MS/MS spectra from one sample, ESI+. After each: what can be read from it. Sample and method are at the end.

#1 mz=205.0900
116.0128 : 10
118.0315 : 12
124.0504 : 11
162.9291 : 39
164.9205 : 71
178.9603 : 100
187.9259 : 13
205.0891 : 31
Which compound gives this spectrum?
Reads as inorganic or metal-containing ion. Estimated probability 0.80. Retention time: 0.3 min.

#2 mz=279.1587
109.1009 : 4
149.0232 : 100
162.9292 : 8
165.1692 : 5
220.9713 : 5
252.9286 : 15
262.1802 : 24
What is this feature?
Ion C16H23O4+, likely [M+H]+ of C16H22O4; structure open. A better scan would help confirm this. Estimated probability 0.90. Retention time: 0.5 min.
Structure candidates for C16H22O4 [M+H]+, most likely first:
- Dibutyl phthalate, CCCCOC(=O)c1ccccc1C(=O)OCCCC (0.29)
- Diisobutyl phthalate, CC(C)COC(=O)c1ccccc1C(=O)OCC(C)C (0.09)
- MEHP, CCCCC(CC)COC(=O)c1ccccc1C(=O)O (0.06)
- Octyl hydrogen phthalate, CCCCCCCCOC(=O)c1ccccc1C(=O)O (0.04)
- other (0.52)

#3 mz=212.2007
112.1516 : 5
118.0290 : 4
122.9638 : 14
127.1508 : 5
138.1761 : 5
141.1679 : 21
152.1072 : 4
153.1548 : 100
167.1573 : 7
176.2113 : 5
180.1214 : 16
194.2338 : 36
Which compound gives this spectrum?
Ion formula probably C13H26NO+. A better scan would help confirm this. Some main peaks are unassigned, so the spectrum may be mixed. Retention time: 0.5 min.

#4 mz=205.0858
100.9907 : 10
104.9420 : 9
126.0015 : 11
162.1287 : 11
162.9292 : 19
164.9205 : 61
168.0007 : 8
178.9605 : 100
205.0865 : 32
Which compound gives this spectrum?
Reads as inorganic or metal-containing ion. Estimated probability 0.80. Retention time: 0.7 min.

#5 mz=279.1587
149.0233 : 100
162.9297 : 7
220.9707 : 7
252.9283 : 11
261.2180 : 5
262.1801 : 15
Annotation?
Ion C16H23O4+, likely [M+H]+ of C16H22O4; structure open. A better scan would help confirm this. Estimated probability 0.90. Retention time: 1.1 min.
Structure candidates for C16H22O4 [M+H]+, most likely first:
- Dibutyl phthalate, CCCCOC(=O)c1ccccc1C(=O)OCCCC (0.29)
- Diisobutyl phthalate, CC(C)COC(=O)c1ccccc1C(=O)OCC(C)C (0.09)
- MEHP, CCCCC(CC)COC(=O)c1ccccc1C(=O)O (0.06)
- Octyl hydrogen phthalate, CCCCCCCCOC(=O)c1ccccc1C(=O)O (0.04)
- other (0.52)

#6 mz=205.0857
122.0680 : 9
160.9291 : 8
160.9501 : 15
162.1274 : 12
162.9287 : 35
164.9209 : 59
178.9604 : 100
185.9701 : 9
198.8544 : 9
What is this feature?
Reads as inorganic or metal-containing ion. Estimated probability 0.80. Retention time: 1.2 min.

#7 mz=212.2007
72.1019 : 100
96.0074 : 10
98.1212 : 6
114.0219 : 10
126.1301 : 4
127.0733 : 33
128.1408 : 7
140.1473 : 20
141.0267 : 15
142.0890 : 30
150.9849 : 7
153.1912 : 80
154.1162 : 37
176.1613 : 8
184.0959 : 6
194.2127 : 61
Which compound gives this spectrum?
Ion formula probably C13H26NO+. A better scan would help confirm this. Some main peaks are unassigned, so the spectrum may be mixed. Retention time: 1.2 min.

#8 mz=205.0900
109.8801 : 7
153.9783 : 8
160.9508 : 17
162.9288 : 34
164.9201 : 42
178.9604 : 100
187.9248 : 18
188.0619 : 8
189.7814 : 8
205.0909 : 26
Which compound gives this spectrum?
Reads as inorganic or metal-containing ion. Estimated probability 0.80. Retention time: 1.4 min.

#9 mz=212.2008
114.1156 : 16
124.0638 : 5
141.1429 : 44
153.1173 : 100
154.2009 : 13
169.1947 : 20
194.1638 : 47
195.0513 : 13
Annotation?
Ion formula probably C13H26NO+. A better scan would help confirm this. Some main peaks are unassigned, so the spectrum may be mixed. Retention time: 1.7 min.

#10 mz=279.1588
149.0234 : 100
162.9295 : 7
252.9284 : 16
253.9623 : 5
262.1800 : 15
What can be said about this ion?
Ion C16H23O4+, likely [M+H]+ of C16H22O4; structure open. A better scan would help confirm this. Estimated probability 0.87. Retention time: 1.8 min.
Structure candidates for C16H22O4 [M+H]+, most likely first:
- Dibutyl phthalate, CCCCOC(=O)c1ccccc1C(=O)OCCCC (0.30)
- Diisobutyl phthalate, CC(C)COC(=O)c1ccccc1C(=O)OCC(C)C (0.09)
- MEHP, CCCCC(CC)COC(=O)c1ccccc1C(=O)O (0.06)
- Octyl hydrogen phthalate, CCCCCCCCOC(=O)c1ccccc1C(=O)O (0.04)
- other (0.51)

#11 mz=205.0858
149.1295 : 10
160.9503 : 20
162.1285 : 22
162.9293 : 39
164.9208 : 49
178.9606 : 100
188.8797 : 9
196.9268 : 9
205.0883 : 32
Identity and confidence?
Reads as inorganic or metal-containing ion. Estimated probability 0.80. Retention time: 1.8 min.

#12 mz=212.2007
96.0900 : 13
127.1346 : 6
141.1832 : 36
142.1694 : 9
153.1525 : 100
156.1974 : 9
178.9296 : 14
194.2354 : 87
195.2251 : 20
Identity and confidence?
Ion formula probably C13H26NO+. A better scan would help confirm this. Some main peaks are unassigned, so the spectrum may be mixed. Retention time: 2.1 min.

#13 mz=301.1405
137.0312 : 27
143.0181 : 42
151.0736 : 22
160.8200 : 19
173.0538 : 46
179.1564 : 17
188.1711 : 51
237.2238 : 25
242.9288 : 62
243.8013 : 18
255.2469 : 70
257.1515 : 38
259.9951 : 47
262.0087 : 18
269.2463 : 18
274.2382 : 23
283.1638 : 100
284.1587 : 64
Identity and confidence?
Ion formula C16H22NaO4+; adduct and structure open. Another ion of the same compound would help confirm this. Some main peaks are unassigned, so the spectrum may be mixed. Retention time: 2.2 min.

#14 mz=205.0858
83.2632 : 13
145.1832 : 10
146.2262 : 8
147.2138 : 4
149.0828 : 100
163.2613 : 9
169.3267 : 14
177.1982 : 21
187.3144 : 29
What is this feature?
Ion formula probably C12H13O3+. A better scan would help confirm this. Some main peaks are unassigned, so the spectrum may be mixed. Retention time: 2.3 min.

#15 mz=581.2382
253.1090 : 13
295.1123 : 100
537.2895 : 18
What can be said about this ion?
Ion formula probably C33H33N4O6+. A better scan would help confirm this. Estimated probability 0.73. Retention time: 2.4 min.

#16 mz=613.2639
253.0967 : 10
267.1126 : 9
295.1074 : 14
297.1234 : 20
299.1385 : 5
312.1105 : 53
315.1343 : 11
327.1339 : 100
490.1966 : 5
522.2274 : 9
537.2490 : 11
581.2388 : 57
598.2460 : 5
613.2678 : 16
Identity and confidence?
Fragment formulas: 581.2388 C33H33N4O6+, 327.1339 C18H19N2O4+, 297.1234 C17H17N2O3+, 295.1074 C17H15N2O3+. Ion C34H37N4O7+, likely [M+H]+ of C34H36N4O7; structure open. Likely class: Tetrapyrroles and derivatives. Estimated probability 0.82. Retention time: 2.4 min.

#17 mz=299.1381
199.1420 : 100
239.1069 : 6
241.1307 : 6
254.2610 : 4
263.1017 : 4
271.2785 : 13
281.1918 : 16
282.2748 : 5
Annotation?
Ion formula probably C17H19N2O3+. A better scan would help confirm this. Some main peaks are unassigned, so the spectrum may be mixed. Retention time: 2.4 min.

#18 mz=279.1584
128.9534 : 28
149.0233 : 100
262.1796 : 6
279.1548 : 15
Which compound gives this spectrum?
Ion C16H23O4+, likely [M+H]+ of C16H22O4; structure open. A better scan would help confirm this. Estimated probability 0.90. Retention time: 2.5 min.
Structure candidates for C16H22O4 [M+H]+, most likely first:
- Dibutyl phthalate, CCCCOC(=O)c1ccccc1C(=O)OCCCC (0.29)
- Diisobutyl phthalate, CC(C)COC(=O)c1ccccc1C(=O)OCC(C)C (0.09)
- MEHP, CCCCC(CC)COC(=O)c1ccccc1C(=O)O (0.06)
- Octyl hydrogen phthalate, CCCCCCCCOC(=O)c1ccccc1C(=O)O (0.04)
- other (0.52)

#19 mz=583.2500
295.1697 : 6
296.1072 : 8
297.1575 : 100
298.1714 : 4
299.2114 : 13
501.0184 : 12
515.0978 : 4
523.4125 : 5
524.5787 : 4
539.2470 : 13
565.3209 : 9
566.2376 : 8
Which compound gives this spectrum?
Ion formula probably C33H35N4O6+. A better scan would help confirm this. Estimated probability 0.73. Retention time: 2.5 min.

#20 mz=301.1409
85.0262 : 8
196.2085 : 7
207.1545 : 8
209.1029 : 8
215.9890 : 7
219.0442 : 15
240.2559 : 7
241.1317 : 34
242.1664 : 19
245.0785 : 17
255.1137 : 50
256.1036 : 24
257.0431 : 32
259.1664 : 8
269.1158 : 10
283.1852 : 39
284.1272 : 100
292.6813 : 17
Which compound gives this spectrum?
Ion formula probably C16H22NaO4+. Another ion of the same compound would help confirm this. Some main peaks are unassigned, so the spectrum may be mixed. Retention time: 2.7 min.

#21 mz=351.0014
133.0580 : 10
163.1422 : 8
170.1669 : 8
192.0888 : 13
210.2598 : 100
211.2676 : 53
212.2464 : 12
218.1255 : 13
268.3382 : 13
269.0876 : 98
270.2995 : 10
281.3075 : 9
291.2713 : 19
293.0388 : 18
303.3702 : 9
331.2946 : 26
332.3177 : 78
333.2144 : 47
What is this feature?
Probably not a sample metabolite as such: salt cluster ion, C8H12O8Na5+. A better scan would help confirm this. Estimated probability 0.89. Retention time: 2.8 min.

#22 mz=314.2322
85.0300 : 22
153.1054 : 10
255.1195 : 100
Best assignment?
Ion formula probably C17H32NO4+. A better scan would help confirm this. Some main peaks are unassigned, so the spectrum may be mixed. Retention time: 3.0 min.

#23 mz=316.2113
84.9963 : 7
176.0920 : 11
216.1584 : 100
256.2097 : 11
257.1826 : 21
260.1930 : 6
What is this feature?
Main product ions: 216.1584 C11H22NO3+, 176.0920 C7H14NO4+. Ion formula probably C16H30NO5+. Estimated probability 0.66. Retention time: 3.1 min.

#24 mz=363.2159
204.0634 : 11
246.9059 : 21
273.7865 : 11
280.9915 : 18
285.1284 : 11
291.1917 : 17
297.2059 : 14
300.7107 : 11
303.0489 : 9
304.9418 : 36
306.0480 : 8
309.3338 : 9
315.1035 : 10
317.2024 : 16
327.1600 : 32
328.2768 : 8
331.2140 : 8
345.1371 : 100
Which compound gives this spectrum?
Ion formula probably C21H31O5+. A better scan would help confirm this. Some main peaks are unassigned, so the spectrum may be mixed. Retention time: 3.1 min.

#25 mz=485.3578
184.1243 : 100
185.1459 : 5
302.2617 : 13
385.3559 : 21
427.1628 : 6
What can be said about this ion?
Ranked ion formulas (unconfirmed): C26H49N2O6+, score 0.29. Retention time: 3.4 min.

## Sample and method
Organism or sample type: Homo sapiens
Instrument: LTQ Velos ETD
Preparation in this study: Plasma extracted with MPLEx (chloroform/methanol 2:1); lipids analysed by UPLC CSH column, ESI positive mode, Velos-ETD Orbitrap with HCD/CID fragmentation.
Method: LC-MS/MS lipidomics, positive mode
Material: blood plasma
Clinical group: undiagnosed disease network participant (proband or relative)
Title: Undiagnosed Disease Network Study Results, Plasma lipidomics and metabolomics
